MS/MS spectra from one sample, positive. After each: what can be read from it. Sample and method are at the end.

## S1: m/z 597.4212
'89.0599','5'[C4H9O2+] '133.0861','7' '177.1125','4'
'227.2011','100'[C14H27O2+] '228.2045','15' '359.2795','2'
'597.4206','10'[C30H61O11+ (precursor)]
Call: Likely CCCCCCCCCCCC(=O)OCCOCCOCCOCCOCCOCCOCCOCCOCCO or a close isomer (C30H60O11, [M+H]+). Likely class: Fatty Acyls. Retention 6.2 min.
Structure candidates for C30H60O11 [M+H]+, most likely first: CCCCCCCCCCCC(=O)OCCOCCOCCOCCOCCOCCOCCOCCOCCO (70%); not listed (30%)

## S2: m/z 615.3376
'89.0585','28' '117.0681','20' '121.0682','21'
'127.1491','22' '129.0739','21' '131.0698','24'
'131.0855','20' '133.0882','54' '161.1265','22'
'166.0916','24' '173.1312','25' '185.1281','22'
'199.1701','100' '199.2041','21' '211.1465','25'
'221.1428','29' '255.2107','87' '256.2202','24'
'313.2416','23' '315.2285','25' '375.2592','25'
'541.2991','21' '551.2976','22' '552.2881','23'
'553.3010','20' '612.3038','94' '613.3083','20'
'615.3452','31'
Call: Low-mass fragments fit 131.0855 C10H11+. Retention 6.0 min.

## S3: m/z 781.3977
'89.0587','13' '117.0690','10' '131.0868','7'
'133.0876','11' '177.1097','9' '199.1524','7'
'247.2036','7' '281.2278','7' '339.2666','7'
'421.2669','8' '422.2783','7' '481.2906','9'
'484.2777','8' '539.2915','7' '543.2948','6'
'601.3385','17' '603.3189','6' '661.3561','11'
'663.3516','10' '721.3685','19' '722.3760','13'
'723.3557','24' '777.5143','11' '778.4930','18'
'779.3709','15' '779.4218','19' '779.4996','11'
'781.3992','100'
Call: Low-mass fragments fit 117.0690 C9H9+, 89.0587 C4H9O2+. Retention 6.0 min.

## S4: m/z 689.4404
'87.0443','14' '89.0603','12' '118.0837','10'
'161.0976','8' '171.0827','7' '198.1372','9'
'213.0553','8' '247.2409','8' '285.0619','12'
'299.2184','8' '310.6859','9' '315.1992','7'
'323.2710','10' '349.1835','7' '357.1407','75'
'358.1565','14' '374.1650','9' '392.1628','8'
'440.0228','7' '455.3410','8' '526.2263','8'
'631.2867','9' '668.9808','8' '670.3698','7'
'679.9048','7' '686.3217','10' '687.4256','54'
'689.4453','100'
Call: Low-mass fragments fit 89.0603 C4H9O2+, 87.0443 C4H7O2+. Retention 5.3 min.

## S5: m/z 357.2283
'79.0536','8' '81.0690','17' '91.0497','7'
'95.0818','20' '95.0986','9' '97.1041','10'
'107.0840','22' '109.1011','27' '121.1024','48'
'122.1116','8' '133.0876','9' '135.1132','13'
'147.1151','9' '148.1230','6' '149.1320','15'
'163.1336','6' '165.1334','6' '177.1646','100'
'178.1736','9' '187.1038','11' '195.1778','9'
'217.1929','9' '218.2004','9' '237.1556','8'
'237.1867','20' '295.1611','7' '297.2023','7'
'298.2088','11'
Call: Best ion formula, uncertain: C19H33O6+. This scan alone may not settle the call. Retention 5.6 min.

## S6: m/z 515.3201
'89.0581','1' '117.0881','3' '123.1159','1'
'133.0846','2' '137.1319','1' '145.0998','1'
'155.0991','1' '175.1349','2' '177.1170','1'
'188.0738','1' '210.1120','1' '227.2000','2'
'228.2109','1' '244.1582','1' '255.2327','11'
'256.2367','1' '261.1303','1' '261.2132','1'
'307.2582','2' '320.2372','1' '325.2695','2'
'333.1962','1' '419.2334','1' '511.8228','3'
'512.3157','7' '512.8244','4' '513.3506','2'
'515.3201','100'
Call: Best ion formula, uncertain: C28H43N4O5+. This scan alone may not settle the call. Retention 6.7 min.

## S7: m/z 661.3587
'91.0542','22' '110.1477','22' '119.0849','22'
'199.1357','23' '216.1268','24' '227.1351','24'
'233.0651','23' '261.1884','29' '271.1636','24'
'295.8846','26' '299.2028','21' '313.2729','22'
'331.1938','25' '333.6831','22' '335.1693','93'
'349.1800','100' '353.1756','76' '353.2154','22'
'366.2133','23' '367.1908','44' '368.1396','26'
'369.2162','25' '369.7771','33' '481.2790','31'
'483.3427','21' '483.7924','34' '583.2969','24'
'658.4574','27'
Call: Low-mass fragments fit 119.0849 C9H11+, 91.0542 C7H7+. Retention 5.3 min.

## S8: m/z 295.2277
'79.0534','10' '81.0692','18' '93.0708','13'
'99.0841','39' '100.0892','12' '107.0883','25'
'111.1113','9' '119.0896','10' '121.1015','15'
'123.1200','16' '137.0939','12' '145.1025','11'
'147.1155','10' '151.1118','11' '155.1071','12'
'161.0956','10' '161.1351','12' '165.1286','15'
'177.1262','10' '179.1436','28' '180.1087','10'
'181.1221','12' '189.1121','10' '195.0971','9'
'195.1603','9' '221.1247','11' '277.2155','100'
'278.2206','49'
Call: Ion formula C18H31O3+; adduct and structure open. Retention 6.0 min.

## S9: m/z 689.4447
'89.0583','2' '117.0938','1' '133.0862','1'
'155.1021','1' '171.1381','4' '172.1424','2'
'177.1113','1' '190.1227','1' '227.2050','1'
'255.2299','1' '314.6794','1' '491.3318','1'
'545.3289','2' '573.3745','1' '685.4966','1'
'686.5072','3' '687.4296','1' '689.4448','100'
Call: C34H66NaO12+; most likely C34H66O12 as [M+Na]+. No structure assigned. Retention 7.0 min.

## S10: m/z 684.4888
'89.0595','3' '133.0884','3' '171.1384','100'[C10H19O2+]
'172.1421','10' '177.1134','3' '269.2496','5'
'545.3300','3' '684.4889','38'[C34H70NO12+ (precursor)]
Call: C34H70NO12+; most likely C34H66O12 as [M+NH4]+. No structure assigned. Retention 7.0 min.
Structure candidates for C34H66O12 [M+NH4]+, most likely first: CCCCCCCC(=O)OCCOCCOCCOCCOCCOCCOCCOCCOCCOC(=O)CCCCCCC (46%); CCCCC(CC)C(=O)OCCOCCOCCOCCOCCOCCOCCOCCOCCOC(=O)C(CC)CCCC (9%); CCCCCCCC(=O)OCCOCCOCCOCCOCCOCCOCCOCCOCCOC(=O)C(CC)CCCC (4%); not listed (41%)

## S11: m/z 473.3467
'81.0705','10'[C6H9+] '89.0598','14' '109.0997','8'
'165.0950','7' '175.1319','7'[C9H19O3+] '199.1299','8'
'267.1718','13' '283.1892','8'[C16H27O4+] '283.2628','100'[C18H35O2+]
'284.2668','15' '285.2679','8' '333.1030','5'
'341.2731','6' '353.2238','9' '397.3606','5'
'429.2028','7' '435.3615','6' '468.9869','7'
'470.3137','16' '470.3493','13' '471.3235','15'
'471.3732','13' '473.3480','32'[C26H49O7+ (precursor)]
Call: Best ion formula, uncertain: C26H49O7+. Retention 7.5 min.
Structure candidates for C26H48O7 [M+H]+, most likely first: 6-[2-(2-hexadecanoyloxyethoxy)ethoxy]-6-oxohexanoic acid, CCCCCCCCCCCCCCCC(=O)OCCOCCOC(=O)CCCCC(=O)O (in silico) (10%); not listed (90%)

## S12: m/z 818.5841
'89.0603','5'[C4H9O2+] '133.0861','8' '177.1128','3'
'255.2324','100'[C16H31O2+] '256.2354','19' '801.5594','7'[C40H81O15+ (loss of NH3)]
'802.5623','4' '818.5845','85'[C40H84NO15+ (precursor)]
Call: Likely CCCCCCCCCCCCCC(=O)OCCOCCOCCOCCOCCOCCOCCOCCOCCOCCOCCOCCOCCO or a close isomer (C40H80O15, [M+NH4]+). Likely class: Fatty Acyls. Retention 6.7 min.
Structure candidates for C40H80O15 [M+NH4]+, most likely first: CCCCCCCCCCCCCC(=O)OCCOCCOCCOCCOCCOCCOCCOCCOCCOCCOCCOCCOCCO (78%); not listed (22%)

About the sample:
Organism: Homo sapiens
Instrument: maXis impact HD
Run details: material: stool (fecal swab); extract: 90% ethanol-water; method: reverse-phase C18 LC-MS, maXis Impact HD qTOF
Study: American Gut Phase 1 - Metabolomics
Repository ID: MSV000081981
